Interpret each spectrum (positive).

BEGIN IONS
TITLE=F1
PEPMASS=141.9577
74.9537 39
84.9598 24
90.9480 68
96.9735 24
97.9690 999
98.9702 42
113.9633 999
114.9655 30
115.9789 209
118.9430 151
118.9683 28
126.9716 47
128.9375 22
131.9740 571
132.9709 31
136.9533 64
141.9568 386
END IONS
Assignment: Reads as inorganic or metal-containing ion. Retention 14.8 min.

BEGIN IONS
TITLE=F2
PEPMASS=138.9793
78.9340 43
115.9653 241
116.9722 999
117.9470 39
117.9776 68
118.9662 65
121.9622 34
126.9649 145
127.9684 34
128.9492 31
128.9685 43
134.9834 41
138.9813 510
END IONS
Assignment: Reads as inorganic or metal-containing ion. Retention 14.7 min.

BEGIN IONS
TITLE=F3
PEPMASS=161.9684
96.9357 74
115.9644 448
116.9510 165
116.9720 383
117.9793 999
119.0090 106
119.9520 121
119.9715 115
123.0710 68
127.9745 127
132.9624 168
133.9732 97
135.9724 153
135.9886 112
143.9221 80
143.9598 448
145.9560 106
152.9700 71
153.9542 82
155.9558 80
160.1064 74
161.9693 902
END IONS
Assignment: Reads as inorganic or metal-containing ion. Retention 14.7 min.

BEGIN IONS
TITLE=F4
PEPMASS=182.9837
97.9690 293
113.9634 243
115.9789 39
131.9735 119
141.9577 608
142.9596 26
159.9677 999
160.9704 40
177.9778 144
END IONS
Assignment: Reads as inorganic or metal-containing ion. Retention 14.8 min.

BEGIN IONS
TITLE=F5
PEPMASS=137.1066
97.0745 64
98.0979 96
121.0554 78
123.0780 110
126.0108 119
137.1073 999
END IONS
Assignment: Ion formula probably C8H13N2+. A better scan would help confirm this. Retention 14.6 min.

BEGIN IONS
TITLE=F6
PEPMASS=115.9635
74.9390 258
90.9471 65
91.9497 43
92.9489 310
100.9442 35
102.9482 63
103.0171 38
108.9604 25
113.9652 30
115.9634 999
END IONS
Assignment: Reads as inorganic or metal-containing ion. Retention 14.7 min.

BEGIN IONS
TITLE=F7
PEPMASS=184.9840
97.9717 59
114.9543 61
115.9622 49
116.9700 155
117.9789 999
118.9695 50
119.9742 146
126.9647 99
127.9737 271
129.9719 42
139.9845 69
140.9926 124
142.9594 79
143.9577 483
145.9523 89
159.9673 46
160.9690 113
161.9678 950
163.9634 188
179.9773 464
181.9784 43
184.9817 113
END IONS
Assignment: Reads as inorganic or metal-containing ion. Retention 14.7 min.

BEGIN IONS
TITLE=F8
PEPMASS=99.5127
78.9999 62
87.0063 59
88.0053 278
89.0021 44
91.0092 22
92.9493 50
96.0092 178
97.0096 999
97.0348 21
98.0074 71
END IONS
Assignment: Formula: undetermined. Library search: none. Retention 14.7 min.

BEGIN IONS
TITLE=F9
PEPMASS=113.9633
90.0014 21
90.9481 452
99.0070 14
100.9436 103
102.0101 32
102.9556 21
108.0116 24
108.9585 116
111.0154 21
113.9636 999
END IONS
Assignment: Reads as inorganic or metal-containing ion. Retention 14.7 min.

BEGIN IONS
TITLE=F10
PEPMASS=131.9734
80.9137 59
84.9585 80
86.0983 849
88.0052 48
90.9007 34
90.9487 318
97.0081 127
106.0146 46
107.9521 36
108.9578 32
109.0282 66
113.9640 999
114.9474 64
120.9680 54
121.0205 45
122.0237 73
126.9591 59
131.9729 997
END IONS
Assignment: Reads as iron adduct ion (FeC2H6NO2+). A better scan would help confirm this. Retention 14.8 min.

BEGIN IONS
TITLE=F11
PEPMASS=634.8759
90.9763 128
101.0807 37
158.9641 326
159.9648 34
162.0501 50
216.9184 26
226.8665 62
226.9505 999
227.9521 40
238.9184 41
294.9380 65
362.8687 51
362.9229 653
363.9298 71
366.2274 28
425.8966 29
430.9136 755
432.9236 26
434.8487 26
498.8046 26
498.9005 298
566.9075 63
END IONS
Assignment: Reads as inorganic or metal-containing ion. Retention 14.6 min.

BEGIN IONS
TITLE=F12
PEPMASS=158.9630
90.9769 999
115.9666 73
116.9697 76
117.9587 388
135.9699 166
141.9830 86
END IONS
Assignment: Reads as inorganic or metal-containing ion. Retention 14.7 min.

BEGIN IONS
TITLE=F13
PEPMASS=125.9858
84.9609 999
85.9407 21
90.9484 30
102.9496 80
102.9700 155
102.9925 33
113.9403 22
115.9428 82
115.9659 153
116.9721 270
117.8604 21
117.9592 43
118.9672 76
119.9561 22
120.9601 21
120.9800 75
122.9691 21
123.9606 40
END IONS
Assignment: Reads as inorganic or metal-containing ion. Retention 14.8 min.

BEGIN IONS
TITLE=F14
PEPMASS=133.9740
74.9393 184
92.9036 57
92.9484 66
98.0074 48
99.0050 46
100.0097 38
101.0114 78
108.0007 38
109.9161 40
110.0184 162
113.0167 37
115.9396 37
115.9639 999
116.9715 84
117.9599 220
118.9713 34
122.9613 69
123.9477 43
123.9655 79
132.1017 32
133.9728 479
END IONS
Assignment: Reads as inorganic or metal-containing ion. Retention 14.7 min.

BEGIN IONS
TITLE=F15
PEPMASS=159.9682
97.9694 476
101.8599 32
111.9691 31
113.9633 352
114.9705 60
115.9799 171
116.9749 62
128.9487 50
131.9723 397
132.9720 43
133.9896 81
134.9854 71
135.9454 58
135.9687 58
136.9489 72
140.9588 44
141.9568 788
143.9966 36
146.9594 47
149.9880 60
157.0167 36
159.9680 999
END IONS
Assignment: Reads as inorganic or metal-containing ion. Retention 14.8 min.

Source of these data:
Instrument: maXis
Study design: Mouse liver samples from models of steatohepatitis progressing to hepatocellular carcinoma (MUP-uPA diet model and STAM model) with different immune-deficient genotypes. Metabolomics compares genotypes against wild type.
Run type: blank
Title: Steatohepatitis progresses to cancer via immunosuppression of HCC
Tags: HCC, NAFLD, NASH
